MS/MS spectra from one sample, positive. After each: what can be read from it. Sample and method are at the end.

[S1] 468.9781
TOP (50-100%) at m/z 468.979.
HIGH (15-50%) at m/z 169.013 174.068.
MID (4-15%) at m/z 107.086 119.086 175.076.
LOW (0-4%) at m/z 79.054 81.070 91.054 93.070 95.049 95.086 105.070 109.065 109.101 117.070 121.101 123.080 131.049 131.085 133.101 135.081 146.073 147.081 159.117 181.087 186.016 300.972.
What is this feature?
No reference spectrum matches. No confident formula. Fragments with one fitting formula: 159.117 C12H15+, 135.081 C9H11O+, 133.101 C10H13+, 131.085 C10H11+, 123.080 C8H11O+, 121.101 C9H13+, 119.086 C9H11+, 117.070 C9H9+, 109.101 C8H13+, 109.065 C7H9O+, 107.086 C8H11+, 105.070 C8H9+, 95.086 C7H11+, 95.049 C6H7O+, 93.070 C7H9+, 91.054 C7H7+, 81.070 C6H9+, 79.054 C6H7+. Eluted at 491 s.

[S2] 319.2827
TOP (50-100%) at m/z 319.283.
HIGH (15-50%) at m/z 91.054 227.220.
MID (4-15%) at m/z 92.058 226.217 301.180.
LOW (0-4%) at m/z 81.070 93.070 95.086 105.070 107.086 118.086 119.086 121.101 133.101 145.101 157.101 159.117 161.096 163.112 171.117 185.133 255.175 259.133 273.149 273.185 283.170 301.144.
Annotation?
Composition C21H36NO+; not identified further. The selected precursor is its M+1 isotope peak. (p = 0.97). Eluted at 491 s.

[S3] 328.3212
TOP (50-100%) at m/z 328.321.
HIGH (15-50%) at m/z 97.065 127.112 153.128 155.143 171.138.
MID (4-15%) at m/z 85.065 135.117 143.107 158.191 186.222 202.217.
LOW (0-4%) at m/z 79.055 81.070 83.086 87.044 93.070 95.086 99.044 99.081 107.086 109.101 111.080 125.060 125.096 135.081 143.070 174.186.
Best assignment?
Best ion formula, uncertain: C20H42NO2+. (p = 0.82). Eluted at 494 s.
Assigned peaks: 328.321: C20H42NO2+ (precursor); 202.217: C12H28NO+; 186.222: C12H28N+; 174.186: C10H24NO+; 171.138: C10H19O2+; 158.191: C10H24N+; 155.143: C10H19O+; 153.128: C10H17O+; 143.107: C8H15O2+; 135.117: C10H15+; 127.112: C8H15O+; 125.096: C8H13O+; 109.101: C8H13+; 107.086: C8H11+; 99.081: C6H11O+; 99.044: C5H7O2+; 97.065: C6H9O+; 95.086: C7H11+; 93.070: C7H9+; 87.044: C4H7O2+; 85.065: C5H9O+; 83.086: C6H11+; 81.070: C6H9+; 79.055: C6H7+

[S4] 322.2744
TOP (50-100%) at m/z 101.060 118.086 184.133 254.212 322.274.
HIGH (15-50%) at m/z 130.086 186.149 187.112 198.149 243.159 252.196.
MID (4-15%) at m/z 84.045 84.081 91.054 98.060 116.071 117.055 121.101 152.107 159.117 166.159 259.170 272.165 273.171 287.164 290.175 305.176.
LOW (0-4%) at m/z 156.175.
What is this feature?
Ion C20H36NO2+, likely [M+H]+ of C20H35NO2; structure open. (p = 0.88). Eluted at 494 s.
Assigned peaks: 322.274: C20H36NO2+ (precursor); 254.212: C15H28NO2+; 252.196: C15H26NO2+; 198.149: C11H20NO2+; 186.149: C10H20NO2+; 184.133: C10H18NO2+; 166.159: C11H20N+; 159.117: C12H15+; 152.107: C9H14NO+; 130.086: C6H12NO2+; 121.101: C9H13+; 118.086: C5H12NO2+; 116.071: C5H10NO2+; 101.060: C5H9O2+; 98.060: C5H8NO+; 91.054: C7H7+; 84.081: C5H10N+; 84.045: C4H6NO+

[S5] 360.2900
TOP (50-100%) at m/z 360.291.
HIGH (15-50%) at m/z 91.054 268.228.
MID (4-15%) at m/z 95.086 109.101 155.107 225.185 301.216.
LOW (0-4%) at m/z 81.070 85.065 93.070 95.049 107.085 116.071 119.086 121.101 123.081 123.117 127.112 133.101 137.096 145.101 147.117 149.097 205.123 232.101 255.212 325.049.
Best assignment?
Ion C23H38NO2+, likely [M]+ of C23H38NO2; structure open. Class: Benzene and substituted derivatives. A better scan would help confirm this. (p = 0.72). Eluted at 495 s.
Assigned peaks: 360.291: C23H38NO2+ (precursor); 301.216: C20H29O2+; 268.228: C16H30NO2+; 255.212: C19H27+; 225.185: C14H25O2+; 155.107: C9H15O2+; 137.096: C9H13O+; 119.086: C9H11+; 109.101: C8H13+; 107.085: C8H11+; 95.086: C7H11+; 93.070: C7H9+; 91.054: C7H7+; 81.070: C6H9+

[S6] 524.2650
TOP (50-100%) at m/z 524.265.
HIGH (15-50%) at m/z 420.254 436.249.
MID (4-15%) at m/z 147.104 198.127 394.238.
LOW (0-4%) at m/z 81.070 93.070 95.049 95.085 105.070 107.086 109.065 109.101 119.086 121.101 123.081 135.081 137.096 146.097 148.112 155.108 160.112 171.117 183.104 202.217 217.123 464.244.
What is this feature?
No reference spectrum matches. Candidate ion formulas, none certain: C30H38NO7+, score 0.84. The first would be C30H37NO7 as [M+H]+. Under C30H38NO7+: main product ions: 464.244 C28H34NO5+, 436.249 C27H34NO4+, 420.254 C27H34NO3+, 394.238 C25H32NO3+, 217.123 C14H17O2+, 202.217 C12H28NO+, 198.127 C14H16N+, 171.117 C13H15+, 160.112 C11H14N+, 155.108 C9H15O2+, 148.112 C10H14N+, 146.097 C10H12N+, 137.096 C9H13O+, 135.081 C9H11O+, 123.081 C8H11O+, 121.101 C9H13+, 119.086 C9H11+, 109.101 C8H13+, 109.065 C7H9O+, 107.086 C8H11+, 105.070 C8H9+, 95.085 C7H11+, 95.049 C6H7O+, 93.070 C7H9+, 81.070 C6H9+. Losses from the precursor: C2H4O2 to 464.244. Eluted at 496 s.

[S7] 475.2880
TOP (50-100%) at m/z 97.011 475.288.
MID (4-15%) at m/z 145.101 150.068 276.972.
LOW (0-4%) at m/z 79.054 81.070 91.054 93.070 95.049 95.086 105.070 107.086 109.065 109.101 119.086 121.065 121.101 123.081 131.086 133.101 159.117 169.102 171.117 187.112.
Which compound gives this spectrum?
Composition C22H44NaO9+; not identified further. Another ion of the same compound would help confirm this. Much of the strong signal is not assigned to this ion. Eluted at 498 s.

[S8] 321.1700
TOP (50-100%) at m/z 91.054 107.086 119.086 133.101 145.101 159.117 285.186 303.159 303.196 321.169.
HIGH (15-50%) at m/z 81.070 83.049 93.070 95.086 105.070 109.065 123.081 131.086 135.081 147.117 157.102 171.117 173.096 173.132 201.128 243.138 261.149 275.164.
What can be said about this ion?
Ion C18H25O5+, likely [M+H]+ of C18H24O5; structure open. (p = 0.88). Eluted at 499 s.
Assigned peaks: 321.169: C18H25O5+ (precursor); 303.159: C18H23O4+; 275.164: C17H23O3+; 261.149: C16H21O3+; 243.138: C16H19O2+; 201.128: C14H17O+; 173.132: C13H17+; 173.096: C12H13O+; 171.117: C13H15+; 159.117: C12H15+; 157.102: C12H13+; 147.117: C11H15+; 145.101: C11H13+; 135.081: C9H11O+; 133.101: C10H13+; 131.086: C10H11+; 123.081: C8H11O+; 119.086: C9H11+; 109.065: C7H9O+; 107.086: C8H11+; 105.070: C8H9+; 95.086: C7H11+; 93.070: C7H9+; 91.054: C7H7+; 83.049: C5H7O+; 81.070: C6H9+

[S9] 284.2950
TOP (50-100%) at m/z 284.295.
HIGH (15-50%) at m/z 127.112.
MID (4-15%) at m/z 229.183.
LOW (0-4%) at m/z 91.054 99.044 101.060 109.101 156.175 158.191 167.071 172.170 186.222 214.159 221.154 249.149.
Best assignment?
Ion C18H38NO+, likely [M]+ of C18H38NO; structure open. (p = 0.85). Eluted at 499 s.
Structure candidates for C18H38NO [M]+, most likely first: CCCCCCCC[N+](C)(C)CCCCCCC(C)=O (in silico) 0.17; something else 0.83
Assigned peaks: 284.295: C18H38NO+ (precursor); 186.222: C12H28N+; 172.170: C10H22NO+; 158.191: C10H24N+; 156.175: C10H22N+; 127.112: C8H15O+; 109.101: C8H13+

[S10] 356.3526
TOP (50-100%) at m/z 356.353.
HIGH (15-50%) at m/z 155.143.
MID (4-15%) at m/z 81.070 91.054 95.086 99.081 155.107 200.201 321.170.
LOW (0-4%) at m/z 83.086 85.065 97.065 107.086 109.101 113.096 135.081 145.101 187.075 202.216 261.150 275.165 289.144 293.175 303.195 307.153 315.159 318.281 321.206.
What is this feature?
Best ion formula, uncertain: C22H46NO2+. (p = 0.82). Eluted at 502 s.
Assigned peaks: 356.353: C22H46NO2+ (precursor); 202.216: C12H28NO+; 200.201: C12H26NO+; 155.143: C10H19O+; 155.107: C9H15O2+; 113.096: C7H13O+; 109.101: C8H13+; 107.086: C8H11+; 99.081: C6H11O+; 97.065: C6H9O+; 95.086: C7H11+; 91.054: C7H7+; 85.065: C5H9O+; 83.086: C6H11+; 81.070: C6H9+

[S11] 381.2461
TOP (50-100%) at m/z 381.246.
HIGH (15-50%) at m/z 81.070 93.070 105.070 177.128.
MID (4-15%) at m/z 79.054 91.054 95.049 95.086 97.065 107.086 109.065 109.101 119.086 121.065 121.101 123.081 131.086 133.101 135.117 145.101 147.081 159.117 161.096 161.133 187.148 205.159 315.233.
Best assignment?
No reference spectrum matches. Candidate ion formulas, none certain: C22H37O3S+, score 0.55. Under C22H37O3S+: fragments: 315.233 C21H31O2+, 205.159 C14H21O+, 187.148 C14H19+, 177.128 C12H17O+, 161.133 C12H17+, 161.096 C11H13O+, 159.117 C12H15+, 147.081 C10H11O+, 145.101 C11H13+, 135.117 C10H15+, 133.101 C10H13+, 131.086 C10H11+, 123.081 C8H11O+, 121.101 C9H13+, 121.065 C8H9O+, 119.086 C9H11+, 109.101 C8H13+, 109.065 C7H9O+, 107.086 C8H11+, 105.070 C8H9+, 97.065 C6H9O+, 95.086 C7H11+, 95.049 C6H7O+, 93.070 C7H9+, 91.054 C7H7+, 81.070 C6H9+, 79.054 C6H7+. Eluted at 503 s.

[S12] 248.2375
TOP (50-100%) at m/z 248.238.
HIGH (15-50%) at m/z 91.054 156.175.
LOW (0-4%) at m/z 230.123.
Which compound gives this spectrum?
[M]+ of C17H30N; best candidate, uncertain: Benzyl-dimethyl-octylammonium, CCCCCCCC[N+](C)(C)Cc1ccccc1. Class: Benzene and substituted derivatives. (p = 0.57). Eluted at 503 s.
Structure candidates for C17H30N [M]+, most likely first: Benzyl-dimethyl-octylammonium, CCCCCCCC[N+](C)(C)Cc1ccccc1 0.57; something else 0.43
Assigned peaks: 248.238: C17H30N+ (precursor); 156.175: C10H22N+; 91.054: C7H7+

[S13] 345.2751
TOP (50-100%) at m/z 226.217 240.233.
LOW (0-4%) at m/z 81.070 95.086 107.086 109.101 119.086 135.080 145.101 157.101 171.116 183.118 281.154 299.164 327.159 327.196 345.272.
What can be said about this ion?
Best ion formula, uncertain: C18H37N2O4+. (p = 0.56). Eluted at 504 s.
Assigned peaks: 345.272: C18H37N2O4+ (precursor); 240.233: C15H30NO+; 226.217: C14H28NO+

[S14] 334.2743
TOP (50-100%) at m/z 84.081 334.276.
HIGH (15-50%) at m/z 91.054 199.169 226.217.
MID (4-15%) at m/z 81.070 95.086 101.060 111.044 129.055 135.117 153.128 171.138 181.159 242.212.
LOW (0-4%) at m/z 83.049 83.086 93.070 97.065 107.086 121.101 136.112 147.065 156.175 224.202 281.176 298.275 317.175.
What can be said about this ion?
Ion C21H36NO2+, likely [M]+ of C21H36NO2; structure open. (p = 0.84). Eluted at 511 s.
Assigned peaks: 334.276: C21H36NO2+ (precursor); 242.212: C14H28NO2+; 226.217: C14H28NO+; 224.202: C14H26NO+; 199.169: C12H23O2+; 181.159: C12H21O+; 171.138: C10H19O2+; 156.175: C10H22N+; 153.128: C10H17O+; 136.112: C9H14N+; 135.117: C10H15+; 121.101: C9H13+; 111.044: C6H7O2+; 107.086: C8H11+; 101.060: C5H9O2+; 97.065: C6H9O+; 95.086: C7H11+; 93.070: C7H9+; 91.054: C7H7+; 84.081: C5H10N+; 83.086: C6H11+; 83.049: C5H7O+; 81.070: C6H9+

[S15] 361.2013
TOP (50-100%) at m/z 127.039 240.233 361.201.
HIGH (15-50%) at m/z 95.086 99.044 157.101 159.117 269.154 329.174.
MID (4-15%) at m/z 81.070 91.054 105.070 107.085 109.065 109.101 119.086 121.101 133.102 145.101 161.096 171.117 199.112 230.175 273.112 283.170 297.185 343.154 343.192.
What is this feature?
Ion C21H29O5+, likely [M+H]+ of C21H28O5; structure open. (p = 0.74). Eluted at 511 s.
Assigned peaks: 361.201: C21H29O5+ (precursor); 329.174: C20H25O4+; 297.185: C20H25O2+; 283.170: C19H23O2+; 273.112: C16H17O4+; 269.154: C18H21O2+; 199.112: C14H15O+; 171.117: C13H15+; 161.096: C11H13O+; 159.117: C12H15+; 157.101: C12H13+; 145.101: C11H13+; 133.102: C10H13+; 127.039: C6H7O3+; 121.101: C9H13+; 119.086: C9H11+; 109.101: C8H13+; 109.065: C7H9O+; 107.085: C8H11+; 105.070: C8H9+; 99.044: C5H7O2+; 95.086: C7H11+; 91.054: C7H7+; 81.070: C6H9+

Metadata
Source given for the study: environmental samples
Acquired on: Q Exactive
Preparation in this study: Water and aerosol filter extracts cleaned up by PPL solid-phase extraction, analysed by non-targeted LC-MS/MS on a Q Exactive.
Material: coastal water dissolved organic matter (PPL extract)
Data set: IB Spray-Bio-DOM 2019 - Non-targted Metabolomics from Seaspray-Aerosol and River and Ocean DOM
